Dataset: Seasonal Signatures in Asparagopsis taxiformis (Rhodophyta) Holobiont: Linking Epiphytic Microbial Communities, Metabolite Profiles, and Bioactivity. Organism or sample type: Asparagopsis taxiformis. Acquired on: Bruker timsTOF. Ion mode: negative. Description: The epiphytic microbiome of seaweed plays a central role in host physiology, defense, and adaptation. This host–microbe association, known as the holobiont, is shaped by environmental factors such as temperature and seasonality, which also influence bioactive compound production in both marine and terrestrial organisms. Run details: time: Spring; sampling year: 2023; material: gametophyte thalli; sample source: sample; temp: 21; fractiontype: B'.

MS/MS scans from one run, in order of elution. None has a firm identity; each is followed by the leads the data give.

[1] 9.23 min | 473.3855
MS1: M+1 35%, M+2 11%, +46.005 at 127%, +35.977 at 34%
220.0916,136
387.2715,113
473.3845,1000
Best ion formula, uncertain: C27H53O6-. This ion alone may not settle the call.

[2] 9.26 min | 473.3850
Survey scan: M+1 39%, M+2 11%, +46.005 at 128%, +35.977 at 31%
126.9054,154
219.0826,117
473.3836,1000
Best ion formula, uncertain: C27H53O6-. This ion alone may not settle the call.

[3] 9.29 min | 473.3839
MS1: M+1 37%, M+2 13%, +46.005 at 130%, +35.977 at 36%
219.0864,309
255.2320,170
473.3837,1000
Best ion formula, uncertain: C27H53O6-. This ion alone may not settle the call.

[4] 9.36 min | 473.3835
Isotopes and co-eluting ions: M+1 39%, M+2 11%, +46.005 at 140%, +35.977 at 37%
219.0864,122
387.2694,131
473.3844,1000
Best ion formula, uncertain: C27H53O6-. This ion alone may not settle the call.

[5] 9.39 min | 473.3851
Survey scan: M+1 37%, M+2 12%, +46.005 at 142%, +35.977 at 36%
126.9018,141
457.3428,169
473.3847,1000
Best ion formula, uncertain: C27H53O6-. This ion alone may not settle the call.

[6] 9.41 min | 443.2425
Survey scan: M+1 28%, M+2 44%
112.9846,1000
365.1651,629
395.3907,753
Ion formula C26H35O6-; adduct and structure open. This scan alone may not settle the call. Much of the strong signal is not assigned to this ion.

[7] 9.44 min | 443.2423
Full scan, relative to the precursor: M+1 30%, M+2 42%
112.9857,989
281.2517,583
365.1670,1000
Best ion formula, uncertain: C26H35O6-. This scan alone may not settle the call. Much of the strong signal is not assigned to this ion.

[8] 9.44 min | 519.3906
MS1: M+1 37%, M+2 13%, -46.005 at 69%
473.3838,1000 C27H53O6- (CH2O2 lost)
474.3919,389
475.3922,216
Best ion formula, uncertain: C28H55O8-.

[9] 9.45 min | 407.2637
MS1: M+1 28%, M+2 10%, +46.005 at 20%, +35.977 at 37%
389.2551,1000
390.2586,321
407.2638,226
Best ion formula, uncertain: C24H39O3S-. This scan alone may not settle the call.

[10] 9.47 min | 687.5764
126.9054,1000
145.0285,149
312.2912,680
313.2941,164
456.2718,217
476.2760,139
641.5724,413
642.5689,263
Best ion formula, uncertain: C40H79O8-. This scan alone may not settle the call. Much of the strong signal is not assigned to this ion. The spectrum may be mixed.

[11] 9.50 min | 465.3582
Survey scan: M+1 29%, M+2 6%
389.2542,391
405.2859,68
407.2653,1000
Best ion formula, uncertain: C28H49O5-. This ion alone may not settle the call. Much of the strong signal is not assigned to this ion.

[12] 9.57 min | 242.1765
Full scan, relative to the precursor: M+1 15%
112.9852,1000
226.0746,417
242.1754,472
Ion formula C13H24NO3-; adduct and structure open. This scan alone may not settle the call. Much of the strong signal is not assigned to this ion.

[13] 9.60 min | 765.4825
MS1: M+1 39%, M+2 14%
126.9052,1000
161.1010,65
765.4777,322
Ion formula C39H73O12S-; adduct and structure open. This scan alone may not settle the call. Much of the strong signal is not assigned to this ion.

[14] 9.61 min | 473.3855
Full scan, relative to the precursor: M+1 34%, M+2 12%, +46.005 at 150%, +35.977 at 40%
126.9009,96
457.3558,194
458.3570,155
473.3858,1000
Best ion formula, uncertain: C27H53O6-. This ion alone may not settle the call.

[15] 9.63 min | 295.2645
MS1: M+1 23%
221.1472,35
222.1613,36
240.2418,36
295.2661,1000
Best ion formula, uncertain: C19H35O2-. This scan alone may not settle the call.
